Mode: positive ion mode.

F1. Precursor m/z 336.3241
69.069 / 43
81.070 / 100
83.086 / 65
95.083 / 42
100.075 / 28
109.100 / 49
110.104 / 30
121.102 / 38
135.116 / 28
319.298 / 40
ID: Main product ions: 109.100 C8H13+, 83.086 C6H11+, 81.070 C6H9+, 69.069 C5H9+. The ion is C22H42NO+. (p = 0.97).

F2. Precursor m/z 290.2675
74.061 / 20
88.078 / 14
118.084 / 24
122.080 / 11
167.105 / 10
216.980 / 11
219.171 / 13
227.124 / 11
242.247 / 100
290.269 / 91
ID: Tentatively N,N-bis(2-hydroxyethyl)dodecan-1-amine oxide, CCCCCCCCCCCC[N+]([O-])(CCO)CCO or a related isomer (C16H35NO3, [M+H]+). Likely class: Organonitrogen compounds. (p = 0.59).
Structure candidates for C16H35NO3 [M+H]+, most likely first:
N,N-bis(2-hydroxyethyl)dodecan-1-amine oxide, CCCCCCCCCCCC[N+]([O-])(CCO)CCO: 0.59
something else: 0.41

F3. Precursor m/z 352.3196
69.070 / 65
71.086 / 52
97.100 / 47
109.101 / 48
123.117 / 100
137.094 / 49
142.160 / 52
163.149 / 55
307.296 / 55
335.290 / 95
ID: Ion formula probably C22H42NO2+. (p = 0.59).

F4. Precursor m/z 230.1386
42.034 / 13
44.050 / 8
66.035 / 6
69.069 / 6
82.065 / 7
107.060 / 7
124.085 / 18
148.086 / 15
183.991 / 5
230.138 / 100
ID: Ion formula probably C12H16N5+. (p = 0.67).

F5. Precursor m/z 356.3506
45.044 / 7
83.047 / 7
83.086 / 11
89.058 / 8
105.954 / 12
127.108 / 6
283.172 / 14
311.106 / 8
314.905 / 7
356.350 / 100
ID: Low-mass fragments fit 89.058 C4H9O2+, 83.086 C6H11+. Possible markers: 89.058 (polyethylene glycol unit).

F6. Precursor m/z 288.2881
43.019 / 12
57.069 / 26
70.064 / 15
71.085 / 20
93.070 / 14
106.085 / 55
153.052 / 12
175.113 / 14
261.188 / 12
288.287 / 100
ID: The ion is C17H38NO2+. (p = 0.94).
Structure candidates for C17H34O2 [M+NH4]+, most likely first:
Methyl hexadecanoate, CCCCCCCCCCCCCCCC(=O)OC: 0.30
FA 17:0, CCCCCCCCCCCCCCCCC(=O)O: 0.09
something else: 0.61

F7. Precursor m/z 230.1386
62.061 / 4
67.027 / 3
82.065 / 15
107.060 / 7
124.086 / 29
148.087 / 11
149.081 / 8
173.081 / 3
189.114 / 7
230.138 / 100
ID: Ion formula probably C12H16N5+. (p = 0.67).

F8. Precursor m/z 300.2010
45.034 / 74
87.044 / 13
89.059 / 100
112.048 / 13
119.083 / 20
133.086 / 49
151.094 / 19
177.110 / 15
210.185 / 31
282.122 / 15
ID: Peaks explained: 133.086 C6H13O3+, 89.059 C4H9O2+, 45.034 C2H5O+. [M+NH4]+ of C12H26O7, probably Hexaethylene glycol, OCCOCCOCCOCCOCCOCCO. (p = 0.85).
Structure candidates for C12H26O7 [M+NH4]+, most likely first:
Hexaethylene glycol, OCCOCCOCCOCCOCCOCCO: 0.85
something else: 0.15

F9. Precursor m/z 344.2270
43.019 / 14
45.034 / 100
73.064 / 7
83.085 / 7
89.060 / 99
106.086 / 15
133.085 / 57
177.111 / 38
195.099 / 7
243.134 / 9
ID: Main product ions: 89.060 C4H9O2+, 45.034 C2H5O+. [M+NH4]+ of C14H30O8, probably heptaethylene glycol, OCCOCCOCCOCCOCCOCCOCCO. Likely class: Organooxygen compounds. (p = 0.86).
Structure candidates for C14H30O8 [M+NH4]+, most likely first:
heptaethylene glycol, OCCOCCOCCOCCOCCOCCOCCO: 0.86
something else: 0.14

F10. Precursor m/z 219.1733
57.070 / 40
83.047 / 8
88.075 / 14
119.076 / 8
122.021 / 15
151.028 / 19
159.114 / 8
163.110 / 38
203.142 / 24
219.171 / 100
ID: Low-mass fragments fit 57.070 C4H9+.

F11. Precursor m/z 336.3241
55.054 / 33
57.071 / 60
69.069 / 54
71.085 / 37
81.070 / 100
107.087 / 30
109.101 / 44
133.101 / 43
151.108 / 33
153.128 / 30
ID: Fragment formulas: 109.101 C8H13+, 81.070 C6H9+, 69.069 C5H9+, 57.071 C4H9+. Ion formula probably C22H42NO+. (p = 0.82).

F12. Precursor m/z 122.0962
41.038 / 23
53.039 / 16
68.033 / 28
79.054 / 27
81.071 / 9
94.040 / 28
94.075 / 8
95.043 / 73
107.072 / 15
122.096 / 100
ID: Peaks explained: 79.054 C6H7+, 53.039 C4H5+, 41.038 C3H5+. Ion C8H12N+, likely [M+H]+ of C8H11N; structure open.

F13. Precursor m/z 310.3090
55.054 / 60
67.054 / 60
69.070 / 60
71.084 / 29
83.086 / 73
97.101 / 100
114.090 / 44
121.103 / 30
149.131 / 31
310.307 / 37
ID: A weak lead: FA 20:1 amide, C20H39NO, [M+H]+. (p = 0.51).

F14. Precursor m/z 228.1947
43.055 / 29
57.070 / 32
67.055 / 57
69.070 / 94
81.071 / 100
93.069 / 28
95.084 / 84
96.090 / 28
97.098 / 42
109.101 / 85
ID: The ion is C13H26NO2+. A better scan would help confirm this. (p = 0.96).

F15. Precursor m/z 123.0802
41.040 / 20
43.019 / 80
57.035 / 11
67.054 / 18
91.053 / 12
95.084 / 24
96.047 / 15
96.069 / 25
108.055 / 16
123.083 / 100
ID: Precursor loses HCN to 96.069, CH4O to 91.053. Low-mass fragments fit 57.035 C3H5O+, 43.019 C2H3O+, 41.040 C3H5+.

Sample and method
Source: Homo sapiens
Mass spectrometer: 6545 Q-TOF LC/MS
Project: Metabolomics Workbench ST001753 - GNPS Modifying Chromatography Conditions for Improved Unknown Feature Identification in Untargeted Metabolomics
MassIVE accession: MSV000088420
